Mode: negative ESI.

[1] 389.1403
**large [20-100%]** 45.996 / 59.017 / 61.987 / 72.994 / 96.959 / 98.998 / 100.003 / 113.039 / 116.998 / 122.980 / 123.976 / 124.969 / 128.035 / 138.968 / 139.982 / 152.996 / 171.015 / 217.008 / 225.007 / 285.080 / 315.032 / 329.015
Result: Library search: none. Formula: undetermined. Fragments with one fitting formula: 100.003 C3H2NO3-, 72.994 C2HO3-. It comes off at 233 s.

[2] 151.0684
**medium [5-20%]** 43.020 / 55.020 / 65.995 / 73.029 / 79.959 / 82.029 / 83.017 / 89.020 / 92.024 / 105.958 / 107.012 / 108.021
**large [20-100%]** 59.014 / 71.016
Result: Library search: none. Formula: undetermined. It comes off at 233 s.

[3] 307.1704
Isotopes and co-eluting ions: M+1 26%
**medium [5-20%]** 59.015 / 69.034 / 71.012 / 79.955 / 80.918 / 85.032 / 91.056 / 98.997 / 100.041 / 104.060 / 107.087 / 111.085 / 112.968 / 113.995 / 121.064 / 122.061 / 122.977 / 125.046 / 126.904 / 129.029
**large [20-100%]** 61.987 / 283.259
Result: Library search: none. Formula: undetermined. Fragments with one fitting formula: 100.041 C4H6NO2-, 59.015 C2H3O2-. It comes off at 236 s.

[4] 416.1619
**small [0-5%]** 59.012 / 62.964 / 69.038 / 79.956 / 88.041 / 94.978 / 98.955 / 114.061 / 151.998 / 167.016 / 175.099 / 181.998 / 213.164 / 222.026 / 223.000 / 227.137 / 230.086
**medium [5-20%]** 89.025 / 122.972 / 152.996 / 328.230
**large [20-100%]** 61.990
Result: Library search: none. Candidate ion formulas, none certain: C22H27NO5P- 0.10. Fragments with one fitting formula: 89.025 C3H5O3-. It comes off at 233 s.

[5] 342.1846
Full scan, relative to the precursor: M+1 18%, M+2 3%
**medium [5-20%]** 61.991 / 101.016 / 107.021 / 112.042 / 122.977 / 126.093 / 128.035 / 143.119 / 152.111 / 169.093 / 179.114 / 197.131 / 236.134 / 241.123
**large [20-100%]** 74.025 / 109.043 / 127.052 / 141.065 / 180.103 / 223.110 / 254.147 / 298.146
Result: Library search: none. Candidate ion formulas, none certain: C16H28N3O3S- 0.52. Top candidate: [M-H]- of C16H29N3O3S. Assuming C16H28N3O3S-: fragments: 236.134 C10H22NO3S-, 223.110 C11H15N2O3-, 197.131 C10H17N2O2-, 180.103 C10H14NO2-, 179.114 C8H19O2S-, 152.111 C9H14NO-, 143.119 C7H15N2O-, 128.035 C5H6NO3-, 127.052 C5H7N2O2-, 126.093 C7H12NO-, 112.042 C5H6NO2-, 109.043 C5H5N2O-, 74.025 C2H4NO2-. It comes off at 233 s.

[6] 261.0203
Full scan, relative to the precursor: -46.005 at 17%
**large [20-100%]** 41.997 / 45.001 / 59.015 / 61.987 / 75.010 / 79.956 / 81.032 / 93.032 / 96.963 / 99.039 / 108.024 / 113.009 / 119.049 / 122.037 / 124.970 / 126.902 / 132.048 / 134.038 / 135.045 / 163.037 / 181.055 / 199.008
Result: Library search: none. Formula: undetermined. Neutral losses: HPO3 to 181.055. Fragments with one fitting formula: 75.010 C2H3O3-, 59.015 C2H3O2-. It comes off at 233 s.

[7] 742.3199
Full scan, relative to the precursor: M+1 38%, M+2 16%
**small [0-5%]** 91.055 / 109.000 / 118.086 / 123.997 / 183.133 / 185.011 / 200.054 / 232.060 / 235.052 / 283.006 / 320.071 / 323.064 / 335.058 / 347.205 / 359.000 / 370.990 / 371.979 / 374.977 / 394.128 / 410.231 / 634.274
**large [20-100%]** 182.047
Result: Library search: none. Candidate ion formulas, none certain: C42H48NO11- 0.33. It comes off at 237 s.

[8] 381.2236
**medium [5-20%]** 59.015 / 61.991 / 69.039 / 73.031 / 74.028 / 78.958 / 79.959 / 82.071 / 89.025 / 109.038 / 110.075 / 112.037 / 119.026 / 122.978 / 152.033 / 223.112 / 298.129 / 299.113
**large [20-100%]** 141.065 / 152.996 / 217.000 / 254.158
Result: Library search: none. Formula: undetermined. Fragments with one fitting formula: 89.025 C3H5O3-, 73.031 C3H5O2-, 59.015 C2H3O2-. Possible markers: 89.025 (lactate). It comes off at 233 s.

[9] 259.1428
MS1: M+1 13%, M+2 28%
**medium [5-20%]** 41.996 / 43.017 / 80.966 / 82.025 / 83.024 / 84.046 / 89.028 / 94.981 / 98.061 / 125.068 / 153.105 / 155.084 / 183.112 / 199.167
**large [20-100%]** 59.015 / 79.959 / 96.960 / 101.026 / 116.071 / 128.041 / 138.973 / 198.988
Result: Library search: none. Formula: undetermined. Fragments with one fitting formula: 116.071 C5H10NO2-, 59.015 C2H3O2-. It comes off at 236 s.

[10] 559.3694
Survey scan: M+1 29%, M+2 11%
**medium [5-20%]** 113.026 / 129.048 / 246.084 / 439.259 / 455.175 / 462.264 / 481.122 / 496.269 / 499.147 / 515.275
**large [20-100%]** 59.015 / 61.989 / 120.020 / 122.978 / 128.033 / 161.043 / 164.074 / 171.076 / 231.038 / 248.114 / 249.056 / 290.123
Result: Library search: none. Formula: undetermined. Fragments with one fitting formula: 113.026 C5H5O3-, 59.015 C2H3O2-. It comes off at 238 s.

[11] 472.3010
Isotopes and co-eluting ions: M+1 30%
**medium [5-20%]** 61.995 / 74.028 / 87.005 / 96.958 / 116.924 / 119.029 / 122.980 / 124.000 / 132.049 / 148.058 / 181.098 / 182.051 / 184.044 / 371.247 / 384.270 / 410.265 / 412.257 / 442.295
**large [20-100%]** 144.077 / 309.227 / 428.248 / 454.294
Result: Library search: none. Formula: undetermined. Neutral losses: H2O to 454.294, CH2O to 442.295. It comes off at 237 s.

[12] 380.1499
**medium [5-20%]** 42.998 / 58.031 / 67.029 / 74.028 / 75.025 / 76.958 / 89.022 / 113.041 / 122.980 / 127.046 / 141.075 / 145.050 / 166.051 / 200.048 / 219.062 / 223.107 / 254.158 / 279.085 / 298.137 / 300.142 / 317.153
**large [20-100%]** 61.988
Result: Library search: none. Formula: undetermined. Fragments with one fitting formula: 113.041 C9H5-, 58.031 C2H4NO-. It comes off at 232 s.

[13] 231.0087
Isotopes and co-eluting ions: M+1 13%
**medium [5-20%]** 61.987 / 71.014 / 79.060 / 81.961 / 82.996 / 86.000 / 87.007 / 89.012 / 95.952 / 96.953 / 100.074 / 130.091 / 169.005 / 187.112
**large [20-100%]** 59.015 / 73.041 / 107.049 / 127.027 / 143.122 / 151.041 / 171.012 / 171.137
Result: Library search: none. Formula: undetermined. Fragments with one fitting formula: 73.041 C2H5N2O-, 71.014 C3H3O2-, 59.015 C2H3O2-. It comes off at 235 s.

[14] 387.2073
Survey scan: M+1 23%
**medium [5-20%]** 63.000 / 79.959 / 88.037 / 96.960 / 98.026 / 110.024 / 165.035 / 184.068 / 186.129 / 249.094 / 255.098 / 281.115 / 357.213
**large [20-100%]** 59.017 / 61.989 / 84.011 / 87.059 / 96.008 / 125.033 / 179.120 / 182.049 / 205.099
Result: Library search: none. Formula: undetermined. Fragments with one fitting formula: 98.026 C4H4NO2-, 84.011 C3H2NO2-. It comes off at 237 s.

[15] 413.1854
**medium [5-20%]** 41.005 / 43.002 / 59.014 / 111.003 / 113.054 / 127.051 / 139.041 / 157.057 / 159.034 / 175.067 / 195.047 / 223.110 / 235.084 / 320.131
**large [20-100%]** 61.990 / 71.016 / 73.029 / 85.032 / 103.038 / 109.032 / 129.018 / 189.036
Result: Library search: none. Formula: undetermined. Fragments with one fitting formula: 73.029 C3H5O2-, 71.016 C3H3O2-, 59.014 C2H3O2-, 41.005 C2HO-. It comes off at 232 s.

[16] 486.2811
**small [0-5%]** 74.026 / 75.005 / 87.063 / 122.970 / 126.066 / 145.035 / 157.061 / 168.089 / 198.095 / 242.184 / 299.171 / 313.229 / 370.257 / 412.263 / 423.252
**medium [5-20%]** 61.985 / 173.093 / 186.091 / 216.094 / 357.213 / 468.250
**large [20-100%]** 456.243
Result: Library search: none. Candidate ion formulas, none certain: C23H40N3O8- 0.13. It comes off at 236 s.

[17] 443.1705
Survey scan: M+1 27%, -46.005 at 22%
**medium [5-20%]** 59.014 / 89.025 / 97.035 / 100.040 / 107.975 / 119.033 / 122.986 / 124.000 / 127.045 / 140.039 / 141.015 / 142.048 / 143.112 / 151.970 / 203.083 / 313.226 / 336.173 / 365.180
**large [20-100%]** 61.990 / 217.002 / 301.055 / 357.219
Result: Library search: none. Formula: undetermined. Fragments with one fitting formula: 89.025 C3H5O3-, 59.014 C2H3O2-. It comes off at 238 s.

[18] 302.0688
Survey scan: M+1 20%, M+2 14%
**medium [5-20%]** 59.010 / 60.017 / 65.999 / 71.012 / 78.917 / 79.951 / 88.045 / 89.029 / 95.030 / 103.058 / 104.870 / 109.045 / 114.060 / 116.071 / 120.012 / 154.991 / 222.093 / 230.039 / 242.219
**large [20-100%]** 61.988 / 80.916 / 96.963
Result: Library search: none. Formula: undetermined. Fragments with one fitting formula: 116.071 C5H10NO2-. It comes off at 236 s.

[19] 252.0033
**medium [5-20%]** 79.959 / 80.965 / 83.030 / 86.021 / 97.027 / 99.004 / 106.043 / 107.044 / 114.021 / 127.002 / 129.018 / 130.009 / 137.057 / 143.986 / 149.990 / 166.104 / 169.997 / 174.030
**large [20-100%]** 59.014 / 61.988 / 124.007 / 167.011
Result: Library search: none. Formula: undetermined. Fragments with one fitting formula: 114.021 C4H4NO3-, 59.014 C2H3O2-. It comes off at 235 s.

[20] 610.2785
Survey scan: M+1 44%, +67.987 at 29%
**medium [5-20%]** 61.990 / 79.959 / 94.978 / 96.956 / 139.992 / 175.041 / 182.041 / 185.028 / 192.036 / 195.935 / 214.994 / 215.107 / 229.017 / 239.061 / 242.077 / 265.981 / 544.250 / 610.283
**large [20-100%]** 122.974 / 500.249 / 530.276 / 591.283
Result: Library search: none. Candidate ion formulas, none certain: C38H41FNO3S- 0.28; C35H42F2NO4S- 0.20. It comes off at 235 s.

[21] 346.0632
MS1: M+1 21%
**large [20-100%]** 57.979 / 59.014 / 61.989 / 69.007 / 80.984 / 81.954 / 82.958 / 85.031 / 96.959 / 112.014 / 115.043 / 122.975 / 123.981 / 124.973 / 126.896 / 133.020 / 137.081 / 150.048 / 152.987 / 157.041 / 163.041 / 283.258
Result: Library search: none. Formula: undetermined. Fragments with one fitting formula: 85.031 C4H5O2-, 59.014 C2H3O2-. It comes off at 234 s.

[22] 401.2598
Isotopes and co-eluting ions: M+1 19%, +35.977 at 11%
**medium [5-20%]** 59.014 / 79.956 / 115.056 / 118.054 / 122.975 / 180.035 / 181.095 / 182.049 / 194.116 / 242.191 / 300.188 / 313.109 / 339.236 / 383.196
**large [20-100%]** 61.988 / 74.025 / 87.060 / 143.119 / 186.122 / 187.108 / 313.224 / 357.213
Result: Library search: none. Formula: undetermined. Fragments with one fitting formula: 74.025 C2H4NO2-, 59.014 C2H3O2-. Possible markers: 74.025 (glycinate). It comes off at 238 s.

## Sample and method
Source: Haliotis discus hannai
Acquired on: ABI Sciex 5600 TripleTOF
Acclimation: 30 °C for 62 days
Material: hepatopancreas
Treatment: 31 °C acute heat for 3 hours
Method: negative ion mode, HILIC
Run details: heat exposure: group H exposure to 31°C for 3hours; chromatography: HILIC; Acquity UPLC BEH Amide (100 x 2.1mm, 1.7µm)
Data set: Metabolomics Adaptation of Juvenile Pacific Abalone Haliotis discus hannai to Heat Stress
